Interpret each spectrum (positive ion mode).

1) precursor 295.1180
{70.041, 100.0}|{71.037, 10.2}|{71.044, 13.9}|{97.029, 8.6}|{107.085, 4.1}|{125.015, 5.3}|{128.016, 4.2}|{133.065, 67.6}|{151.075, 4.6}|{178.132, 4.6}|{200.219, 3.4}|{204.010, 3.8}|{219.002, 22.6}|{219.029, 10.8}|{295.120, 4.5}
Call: Ion formula probably C15H19O6+. A better scan would help confirm this. (p = 0.58). tR 315 s.
Assigned peaks: 97.029 = C5H5O2+; 107.085 = C8H11+; 133.065 = C9H9O+; 151.075 = C9H11O2+; 295.120 = precursor

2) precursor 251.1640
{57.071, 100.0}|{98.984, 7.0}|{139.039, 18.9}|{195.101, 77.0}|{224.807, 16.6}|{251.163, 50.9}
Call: Likely 3,5-Di-Tert-Butyl-4-Hydroxybenzoic Acid, CC(C)(C)c1cc(C(=O)O)cc(C(C)(C)C)c1O or a close isomer (C15H22O3, [M+H]+). Class: Benzene and substituted derivatives. (p = 0.71). tR 319 s.
Assigned peaks: 57.071 = C4H9+; 139.039 = C7H7O3+; 195.101 = C11H15O3+ loss of C4H8; 251.163 = precursor
Structure candidates for C15H22O3 [M+H]+, most likely first: 3,5-Di-Tert-Butyl-4-Hydroxybenzoic Acid, CC(C)(C)c1cc(C(=O)O)cc(C(C)(C)C)c1O 0.23; other 0.77

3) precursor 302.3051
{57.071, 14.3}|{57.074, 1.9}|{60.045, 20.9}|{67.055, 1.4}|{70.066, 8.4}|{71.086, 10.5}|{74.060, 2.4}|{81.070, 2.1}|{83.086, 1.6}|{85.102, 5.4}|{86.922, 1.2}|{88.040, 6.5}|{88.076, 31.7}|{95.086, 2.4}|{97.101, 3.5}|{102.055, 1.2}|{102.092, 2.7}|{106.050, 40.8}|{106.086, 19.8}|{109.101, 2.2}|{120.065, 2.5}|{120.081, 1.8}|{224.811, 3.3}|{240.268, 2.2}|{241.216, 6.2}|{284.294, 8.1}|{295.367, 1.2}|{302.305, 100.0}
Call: Composition C18H40NO2+; not identified further. Class: Fatty Acyls. (p = 1.00). tR 322 s.
Assigned peaks: 57.071 = C4H9+; 71.086 = C5H11+; 81.070 = C6H9+; 85.102 = C6H13+; 95.086 = C7H11+; 97.101 = C7H13+; 109.101 = C8H13+; 240.268 = C16H34N+ loss of C2H6O2; 284.294 = C18H38NO+ loss of H2O; 302.305 = precursor

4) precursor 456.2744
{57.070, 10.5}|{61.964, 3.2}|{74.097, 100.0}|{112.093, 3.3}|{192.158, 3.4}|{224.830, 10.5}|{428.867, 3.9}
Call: Ion formula probably C27H38NO5+. (p = 0.65). tR 351 s.
Assigned peaks: 57.070 = C4H9+; 74.097 = C4H12N+
Structure candidates for C27H37NO5 [M+H]+, most likely first: CCCC(C(=O)N(CC)CC)C(C)c1cc(OCCc2ccccc2)cc(OCC(=O)O)c1 0.16; other 0.84

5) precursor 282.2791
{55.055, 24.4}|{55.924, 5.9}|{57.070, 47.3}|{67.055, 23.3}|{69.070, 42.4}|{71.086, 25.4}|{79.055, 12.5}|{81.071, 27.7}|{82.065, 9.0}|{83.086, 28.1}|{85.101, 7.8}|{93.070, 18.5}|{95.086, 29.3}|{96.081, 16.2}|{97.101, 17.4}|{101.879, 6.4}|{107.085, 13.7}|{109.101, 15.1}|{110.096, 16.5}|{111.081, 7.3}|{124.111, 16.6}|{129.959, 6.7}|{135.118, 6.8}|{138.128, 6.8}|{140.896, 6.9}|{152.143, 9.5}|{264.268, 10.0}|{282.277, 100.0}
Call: Losses from the precursor: H2O to 264.268. Small ions: 152.143 C10H18N+, 138.128 C9H16N+, 111.081 C7H11O+, 110.096 C7H12N+, 109.101 C8H13+, 97.101 C7H13+, 96.081 C6H10N+, 95.086 C7H11+, 85.101 C6H13+, 83.086 C6H11+, 82.065 C5H8N+, 79.055 C6H7+, 71.086 C5H11+, 69.070 C5H9+, 67.055 C5H7+. tR 357 s.

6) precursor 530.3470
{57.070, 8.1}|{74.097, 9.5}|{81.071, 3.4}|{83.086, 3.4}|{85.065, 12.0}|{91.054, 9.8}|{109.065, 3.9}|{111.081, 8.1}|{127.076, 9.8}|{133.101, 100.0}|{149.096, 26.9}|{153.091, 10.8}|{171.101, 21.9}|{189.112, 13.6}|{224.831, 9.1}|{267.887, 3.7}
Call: Likely formula C31H44O6 ([M+NH4]+, ion C31H48NO6+). Class: Benzene and substituted derivatives. (p = 0.88). tR 360 s.
Assigned peaks: 57.070 = C4H9+; 85.065 = C5H9O+; 91.054 = C7H7+; 111.081 = C7H11O+; 127.076 = C7H11O2+; 133.101 = C10H13+; 149.096 = C10H13O+; 153.091 = C9H13O2+; 171.101 = C9H15O3+; 189.112 = C9H17O4+

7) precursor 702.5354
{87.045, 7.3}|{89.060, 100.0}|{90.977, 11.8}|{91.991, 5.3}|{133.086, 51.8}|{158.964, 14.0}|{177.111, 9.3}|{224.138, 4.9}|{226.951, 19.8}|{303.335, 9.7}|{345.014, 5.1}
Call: Tentatively CCCCCCCCCCCCCOCCOCCOCCOCCOCCOCCOCCOCCOCCOCCOCCO or a related isomer (C35H72O12, [M+NH4]+). Class: Organooxygen compounds. (p = 0.59). tR 360 s.
Assigned peaks: 87.045 = C4H7O2+; 89.060 = C4H9O2+; 133.086 = C6H13O3+; 177.111 = C8H17O4+
Structure candidates for C35H72O12 [M+NH4]+, most likely first: CCCCCCCCCCCCCOCCOCCOCCOCCOCCOCCOCCOCCOCCOCCOCCO 0.59; other 0.41

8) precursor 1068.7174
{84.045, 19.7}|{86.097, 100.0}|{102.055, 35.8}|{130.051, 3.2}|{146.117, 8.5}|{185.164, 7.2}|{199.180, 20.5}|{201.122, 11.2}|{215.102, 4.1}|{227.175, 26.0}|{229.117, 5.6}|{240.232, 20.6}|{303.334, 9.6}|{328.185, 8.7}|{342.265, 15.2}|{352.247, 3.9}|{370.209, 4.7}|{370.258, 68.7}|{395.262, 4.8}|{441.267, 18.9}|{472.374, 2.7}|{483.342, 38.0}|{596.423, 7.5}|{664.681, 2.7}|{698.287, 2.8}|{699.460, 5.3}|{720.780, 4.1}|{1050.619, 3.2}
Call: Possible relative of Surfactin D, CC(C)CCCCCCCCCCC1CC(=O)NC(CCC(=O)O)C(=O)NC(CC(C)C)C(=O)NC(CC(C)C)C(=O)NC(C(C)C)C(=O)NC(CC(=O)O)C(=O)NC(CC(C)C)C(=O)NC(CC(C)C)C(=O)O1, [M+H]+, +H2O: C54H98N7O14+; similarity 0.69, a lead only. Small ions: 146.117 C7H16NO2+, 102.055 C4H8NO2+, 86.097 C5H12N+, 84.045 C4H6NO+. Often a marker: 86.097 (leucine or isoleucine immonium), 84.045 (glutamate or glutamine fragment); isomers are possible. tR 368 s.

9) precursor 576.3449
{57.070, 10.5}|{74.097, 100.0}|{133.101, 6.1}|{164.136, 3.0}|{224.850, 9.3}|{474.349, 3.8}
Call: Small ions: 133.101 C10H13+, 74.097 C4H12N+, 57.070 C4H9+. tR 370 s.

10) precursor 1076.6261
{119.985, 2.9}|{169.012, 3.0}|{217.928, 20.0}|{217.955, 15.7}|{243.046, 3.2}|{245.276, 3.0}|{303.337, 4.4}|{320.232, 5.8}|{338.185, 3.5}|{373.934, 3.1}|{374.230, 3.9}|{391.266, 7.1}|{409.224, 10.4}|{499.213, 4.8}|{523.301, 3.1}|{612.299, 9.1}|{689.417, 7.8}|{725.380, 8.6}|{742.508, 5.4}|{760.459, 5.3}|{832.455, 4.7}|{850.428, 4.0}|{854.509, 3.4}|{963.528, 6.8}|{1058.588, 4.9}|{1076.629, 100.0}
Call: Likely formula C52H91N7O14 ([M+K]+, ion C52H91KN7O14+). This ion alone may not settle the call. (p = 0.75). tR 371 s.
Assigned peaks: 119.985 = C4H3KNO+; 243.046 = C5H11N2O9+; 338.185 = C15H29KN3O3+; 391.266 = C16H35N6O5+; 409.224 = C23H29N4O3+; 963.528 = C45H78KN7O13+•; 1076.629 = precursor

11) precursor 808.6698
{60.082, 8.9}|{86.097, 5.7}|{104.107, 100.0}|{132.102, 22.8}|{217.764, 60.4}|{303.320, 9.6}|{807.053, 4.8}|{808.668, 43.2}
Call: Small ions: 132.102 C6H14NO2+, 104.107 C5H14NO+, 86.097 C5H12N+. Often a marker: 104.107 (choline); isomers are possible. tR 378 s.

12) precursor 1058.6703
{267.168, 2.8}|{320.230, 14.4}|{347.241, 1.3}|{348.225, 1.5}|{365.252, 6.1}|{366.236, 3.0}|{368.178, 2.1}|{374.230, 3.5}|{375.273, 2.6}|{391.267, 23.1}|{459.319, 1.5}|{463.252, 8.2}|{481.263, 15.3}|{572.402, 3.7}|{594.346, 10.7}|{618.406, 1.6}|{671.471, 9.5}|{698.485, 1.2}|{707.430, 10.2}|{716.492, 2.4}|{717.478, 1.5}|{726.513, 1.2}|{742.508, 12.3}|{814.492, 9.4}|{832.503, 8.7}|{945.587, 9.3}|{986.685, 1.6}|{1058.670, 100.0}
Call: Likely formula C53H93N7O13 ([M+Na]+, ion C53H93N7NaO13+). Class: Peptidomimetics. (p = 0.99). tR 378 s.
Assigned peaks: 267.168 = C12H24N2NaO3+; 375.273 = C19H36N4NaO2+; 945.587 = C47H82N6NaO12+; 1058.670 = precursor
Structure candidates for C53H93N7O13 [M+Na]+, most likely first: Surfactin C, CC(C)CCCCCCCCCC1CC(O)=NC(CCC(=O)O)C(O)=NC(CC(C)C)C(O)=NC(CC(C)C)C(O)=NC(C(C)C)C(O)=NC(CC(=O)O)C(O)=NC(CC(C)C)C(O)=NC(CC(C)C)C(=O)O1 0.30; CC(C)CCCCCCCCCCC1OC(=O)C(CC(C)C)NC(=O)C(CC(C)C)NC(=O)C(CC(=O)O)NC(=O)C(C(C)C)NC(=O)C(CC(C)C)NC(=O)C(CC(C)C)NC(=O)C(CCC(=O)O)NC1=O 0.10; CCCCCCCCCCCCC1CC(=O)NC(CCC(=O)O)C(=O)NC(CC(C)C)C(=O)NC(CC(C)C)C(=O)NC(C(C)C)C(=O)NC(CC(=O)O)C(=O)NC(CC(C)C)C(=O)NC(CC(C)C)C(=O)O1 0.10; CCC(C)CCCCCCCCC1CC(O)=NC(CCC(=O)O)C(O)=NC(CC(C)C)C(O)=NC(CC(C)C)C(O)=NC(C(C)C)C(O)=NC(CC(=O)O)C(O)=NC(CC(C)C)C(O)=NC(CC(C)C)C(=O)O1 0.06; CCC(C)CCCCCCCCC1CC(=O)NC(CCC(=O)O)C(=O)NC(CC(C)C)C(=O)NC(CC(C)C)C(=O)NC(C(C)C)C(=O)NC(CC(=O)O)C(=O)NC(CC(C)C)C(=O)NC(C(C)CC)C(=O)O1 0.06; other 0.38

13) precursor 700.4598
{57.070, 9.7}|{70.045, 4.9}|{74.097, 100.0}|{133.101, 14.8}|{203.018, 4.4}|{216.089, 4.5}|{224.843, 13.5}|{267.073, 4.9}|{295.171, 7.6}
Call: Small ions: 133.101 C10H13+, 74.097 C4H12N+. tR 389 s.

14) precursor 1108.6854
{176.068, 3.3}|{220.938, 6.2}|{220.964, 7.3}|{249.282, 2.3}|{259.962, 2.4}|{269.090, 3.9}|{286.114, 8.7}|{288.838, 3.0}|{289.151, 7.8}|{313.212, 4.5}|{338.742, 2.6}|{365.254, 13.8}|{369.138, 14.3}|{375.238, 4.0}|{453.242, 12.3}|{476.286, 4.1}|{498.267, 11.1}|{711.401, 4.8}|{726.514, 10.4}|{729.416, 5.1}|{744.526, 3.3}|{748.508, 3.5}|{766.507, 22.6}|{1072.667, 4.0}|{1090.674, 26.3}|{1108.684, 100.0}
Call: Losses from the precursor: H2O to 1090.674, 2 H2O to 1072.667. tR 394 s.

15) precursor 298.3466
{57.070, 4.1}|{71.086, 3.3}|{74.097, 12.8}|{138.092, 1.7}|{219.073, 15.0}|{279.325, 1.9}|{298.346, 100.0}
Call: Composition C20H44N+; not identified further. Class: Organonitrogen compounds. (p = 1.00). tR 421 s.
Assigned peaks: 57.070 = C4H9+; 71.086 = C5H11+; 74.097 = C4H12N+; 298.346 = precursor

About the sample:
Sample origin: Bacillus subtilis
Instrument: Q Exactive HF
Preparation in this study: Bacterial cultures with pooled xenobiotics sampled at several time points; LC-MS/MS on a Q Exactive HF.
Study design: Bacillus subtilis and Escherichia coli cultures were exposed to a pool of four xenobiotics (sulfamethoxazole, sulfadimethoxine, cyproconazole, asulam) to look for biotransformation products. Samples were taken over a time course, with a control run at each time point.
Method: Q Exactive HF
Time: time point 1
Dataset: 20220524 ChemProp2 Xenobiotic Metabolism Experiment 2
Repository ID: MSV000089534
